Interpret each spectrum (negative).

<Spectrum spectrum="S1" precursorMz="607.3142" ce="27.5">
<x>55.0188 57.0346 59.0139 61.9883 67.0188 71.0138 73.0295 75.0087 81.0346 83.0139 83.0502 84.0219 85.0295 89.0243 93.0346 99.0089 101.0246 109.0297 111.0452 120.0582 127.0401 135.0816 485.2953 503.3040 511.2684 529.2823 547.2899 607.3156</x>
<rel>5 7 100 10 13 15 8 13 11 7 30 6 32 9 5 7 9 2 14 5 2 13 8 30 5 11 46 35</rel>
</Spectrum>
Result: Tentative composition C33H43N4O7-.
Fragment ions: 607.3156 C33H43N4O7- precursor; 529.2823 C31H37N4O4- (C2H6O3 lost); 503.3040 C30H39N4O3-; 135.0816 C9H11O-; 111.0452 C6H7O2-; 101.0246 C4H5O3-; 99.0089 C4H3O3-; 93.0346 C6H5O-; 89.0243 C3H5O3-; 85.0295 C4H5O2-; 83.0502 C5H7O-; 83.0139 C4H3O2-; 81.0346 C5H5O-; 75.0087 C2H3O3-; 73.0295 C3H5O2-; 71.0138 C3H3O2-; 67.0188 C4H3O-; 59.0139 C2H3O2-; 57.0346 C3H5O-; 55.0188 C3H3O-

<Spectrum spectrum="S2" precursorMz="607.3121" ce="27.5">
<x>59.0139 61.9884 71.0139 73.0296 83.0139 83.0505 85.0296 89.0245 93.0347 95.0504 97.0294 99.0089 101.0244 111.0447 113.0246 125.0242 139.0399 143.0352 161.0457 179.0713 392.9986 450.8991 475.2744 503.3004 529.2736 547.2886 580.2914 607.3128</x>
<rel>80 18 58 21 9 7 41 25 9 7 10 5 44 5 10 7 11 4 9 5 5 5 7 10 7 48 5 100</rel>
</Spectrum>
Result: Tentative composition C33H43N4O7-.
Fragment ions: 607.3128 C33H43N4O7- precursor; 179.0713 C10H11O3-; 161.0457 C6H9O5-; 143.0352 C6H7O4-; 139.0399 C7H7O3-; 125.0242 C6H5O3-; 113.0246 C5H5O3-; 111.0447 C6H7O2-; 101.0244 C4H5O3-; 99.0089 C4H3O3-; 97.0294 C5H5O2-; 95.0504 C6H7O-; 93.0347 C6H5O-; 89.0245 C3H5O3-; 85.0296 C4H5O2-; 83.0505 C5H7O-; 83.0139 C4H3O2-; 73.0296 C3H5O2-; 71.0139 C3H3O2-; 59.0139 C2H3O2-

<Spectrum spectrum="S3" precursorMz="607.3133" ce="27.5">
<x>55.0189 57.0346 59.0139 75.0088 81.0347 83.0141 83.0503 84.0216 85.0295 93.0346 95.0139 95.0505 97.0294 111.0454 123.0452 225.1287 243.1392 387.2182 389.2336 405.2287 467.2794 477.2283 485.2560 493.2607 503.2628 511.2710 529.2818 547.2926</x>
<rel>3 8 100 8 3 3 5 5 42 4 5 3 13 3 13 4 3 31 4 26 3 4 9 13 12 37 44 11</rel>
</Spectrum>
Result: Tentative composition C32H47O11-.
Fragment ions: 547.2926 C30H43O9- (C2H4O2 lost); 529.2818 C30H41O8- (C2H6O3 lost); 511.2710 C30H39O7- (C2H8O4 lost); 493.2607 C30H37O6-; 485.2560 C28H37O7-; 477.2283 C29H33O6-; 405.2287 C23H33O6-; 389.2336 C23H33O5-; 387.2182 C23H31O5-; 225.1287 C16H17O-; 123.0452 C7H7O2-; 97.0294 C5H5O2-; 95.0139 C5H3O2-; 85.0295 C4H5O2-; 83.0503 C5H7O-; 75.0088 C2H3O3-; 59.0139 C2H3O2-; 57.0346 C3H5O-

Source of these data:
Organism listed for the study: Crataegus pinnatifida
Instrument: Q Exactive
Project: Reference metabolome of Crataegus pinnatifida, several tissues, redundant spectra removed
